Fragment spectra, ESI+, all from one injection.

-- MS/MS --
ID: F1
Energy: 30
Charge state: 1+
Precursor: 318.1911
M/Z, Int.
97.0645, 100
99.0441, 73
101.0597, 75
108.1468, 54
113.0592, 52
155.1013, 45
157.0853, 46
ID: Best ion formula, uncertain: C15H28NO6+. Retention 15.8 min.
Peak assignments: 97.0645 C6H9O+ | 99.0441 C5H7O2+ | 101.0597 C5H9O2+ | 113.0592 C6H9O2+ | 157.0853 C8H13O3+

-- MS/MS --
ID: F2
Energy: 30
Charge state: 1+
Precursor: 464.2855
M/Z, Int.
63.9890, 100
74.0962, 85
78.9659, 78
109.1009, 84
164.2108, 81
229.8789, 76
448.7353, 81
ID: Best ion formula, uncertain: C22H42NO9+. Another ion of the same compound would help confirm this. Much of the strong signal is not assigned to this ion. Retention 15.8 min.

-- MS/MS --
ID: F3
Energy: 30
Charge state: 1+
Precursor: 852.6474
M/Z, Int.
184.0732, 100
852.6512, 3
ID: Best ion formula, uncertain: C49H91NO8P+. Retention 15.8 min.
Peak assignments: 184.0732 C5H15NO4P+ | 852.6512 precursor

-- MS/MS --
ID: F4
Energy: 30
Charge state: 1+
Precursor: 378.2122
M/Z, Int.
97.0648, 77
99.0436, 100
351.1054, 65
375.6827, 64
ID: Likely formula C17H28O8 ([M+NH4]+, ion C17H32NO8+). A better scan would help confirm this. Retention 15.8 min.
Peak assignments: 97.0648 C6H9O+ | 99.0436 C5H7O2+
Candidates for C17H28O8 [M+NH4]+, with the chance of each: 34% C(OCC(COCC1CO1)(COCC1CO1)COCC1CO1)C1CO1 | 5% CCC(=O)OCC(COC(=O)CC)(COC(=O)CC)COC(=O)CC | 61% something else

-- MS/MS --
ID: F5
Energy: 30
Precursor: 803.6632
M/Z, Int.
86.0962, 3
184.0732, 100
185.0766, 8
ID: Best ion formula, uncertain: C45H92N2O7P+. The spectrum may be mixed. Retention 15.8 min.
Peak assignments: 184.0732 C5H15NO4P+

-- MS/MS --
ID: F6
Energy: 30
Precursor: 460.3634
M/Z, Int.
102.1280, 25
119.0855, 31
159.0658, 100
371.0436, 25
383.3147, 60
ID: Best ion formula, uncertain: C25H50NO6+. The spectrum may be mixed. Retention 15.8 min.
Peak assignments: 119.0855 C9H11+ | 159.0658 C7H11O4+ | 383.3147 C23H43O4+ (loss of C2H7NO2)

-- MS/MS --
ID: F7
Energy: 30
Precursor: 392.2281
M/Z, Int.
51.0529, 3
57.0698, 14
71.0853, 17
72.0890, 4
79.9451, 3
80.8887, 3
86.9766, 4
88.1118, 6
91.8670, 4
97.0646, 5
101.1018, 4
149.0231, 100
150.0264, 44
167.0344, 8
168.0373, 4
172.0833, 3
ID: Best ion formula, uncertain: C18H34NO8+. The call may need more than this one scan. The spectrum may be mixed. Retention 15.8 min.
Peak assignments: 57.0698 C4H9+ | 71.0853 C5H11+ | 97.0646 C6H9O+ | 149.0231 C8H5O3+ | 167.0344 C8H7O4+

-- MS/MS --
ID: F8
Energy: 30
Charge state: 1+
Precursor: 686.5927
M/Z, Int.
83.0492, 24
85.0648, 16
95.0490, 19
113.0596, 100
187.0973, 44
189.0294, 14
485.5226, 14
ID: Fragments with one fitting formula: 113.0596 C6H9O2+, 95.0490 C6H7O+, 85.0648 C5H9O+, 83.0492 C5H7O+. Retention 15.8 min.

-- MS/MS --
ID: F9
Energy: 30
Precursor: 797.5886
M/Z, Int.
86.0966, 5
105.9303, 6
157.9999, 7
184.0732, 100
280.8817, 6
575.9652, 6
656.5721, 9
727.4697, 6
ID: The ion is C45H83NO8P+. What was isolated is the M+1 isotope of that ion. Retention 15.8 min.

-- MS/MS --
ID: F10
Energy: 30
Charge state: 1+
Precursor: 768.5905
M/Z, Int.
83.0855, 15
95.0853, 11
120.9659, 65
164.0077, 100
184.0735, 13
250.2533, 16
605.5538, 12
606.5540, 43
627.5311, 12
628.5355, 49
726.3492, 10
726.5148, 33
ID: The ion is C44H83NO7P+. A better scan would help confirm this. The spectrum may be mixed. Retention 15.8 min.

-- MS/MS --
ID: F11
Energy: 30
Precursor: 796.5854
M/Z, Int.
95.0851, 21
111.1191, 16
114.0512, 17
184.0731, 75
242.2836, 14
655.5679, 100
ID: The ion is C45H83NO8P+. Retention 15.8 min.

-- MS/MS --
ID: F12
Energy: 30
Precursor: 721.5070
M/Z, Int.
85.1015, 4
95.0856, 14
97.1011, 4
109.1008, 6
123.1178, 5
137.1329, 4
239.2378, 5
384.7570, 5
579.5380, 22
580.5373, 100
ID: Fragments with one fitting formula: 109.1008 C8H13+, 95.0856 C7H11+. The spectrum may be mixed. Retention 15.8 min.

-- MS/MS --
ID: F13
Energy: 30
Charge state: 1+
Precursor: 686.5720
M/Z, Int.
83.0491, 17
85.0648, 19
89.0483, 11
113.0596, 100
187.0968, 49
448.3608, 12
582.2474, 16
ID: Best ion formula, uncertain: C43H76NO5+. The spectrum may be mixed. Retention 15.8 min.
Peak assignments: 83.0491 C5H7O+ | 85.0648 C5H9O+ | 113.0596 C6H9O2+ | 187.0968 C9H15O4+

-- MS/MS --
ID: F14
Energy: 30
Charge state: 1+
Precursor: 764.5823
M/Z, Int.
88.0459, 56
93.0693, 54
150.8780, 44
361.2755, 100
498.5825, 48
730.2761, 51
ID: The ion is C48H78NO6+. A better scan would help confirm this. Much of the strong signal is not assigned to this ion. Retention 15.8 min.

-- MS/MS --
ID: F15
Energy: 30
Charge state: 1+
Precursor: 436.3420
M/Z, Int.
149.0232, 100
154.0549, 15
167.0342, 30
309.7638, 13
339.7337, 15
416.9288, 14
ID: Best ion formula, uncertain: C26H46NO4+. Retention 15.8 min.
Peak assignments: 149.0232 C8H5O3+ | 167.0342 C8H7O4+
Candidates for C26H42O4 [M+NH4]+, with the chance of each: 10% Dinonyl phthalate, CCCCCCCCCOC(=O)c1ccccc1C(=O)OCCCCCCCCC | 5% 2-octadecoxycarbonylbenzoic acid, CCCCCCCCCCCCCCCCCCOC(=O)c1ccccc1C(=O)O | 4% bis(2-ethylheptyl) benzene-1,2-dicarboxylate, CCCCCC(CC)COC(=O)c1ccccc1C(=O)OCC(CC)CCCCC | 3% Octyl decyl phthalate, CCCCCCCCCCOC(=O)c1ccccc1C(=O)OCCCCCCCC | 78% something else

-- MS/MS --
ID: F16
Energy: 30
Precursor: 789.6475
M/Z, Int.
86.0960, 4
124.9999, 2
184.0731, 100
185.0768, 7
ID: Best ion formula, uncertain: C44H90N2O7P+. Retention 15.8 min.
Peak assignments: 184.0731 C5H15NO4P+

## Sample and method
Source: Caenorhabditis elegans
Instrument: Thermo Orbitrap ID-X Tribrid
This injection: time: day 1 adult; genotype: wild type; method: positive mode lipidomics, C18; medium: NGM plates with OP50, 51 mM NaCl; material: whole worms (day 1 adults); chromatography: Reversed phase; Thermo Accucore Vanquish C18+ UHPLC (100 x 2.1mm, 1.5um)
Title: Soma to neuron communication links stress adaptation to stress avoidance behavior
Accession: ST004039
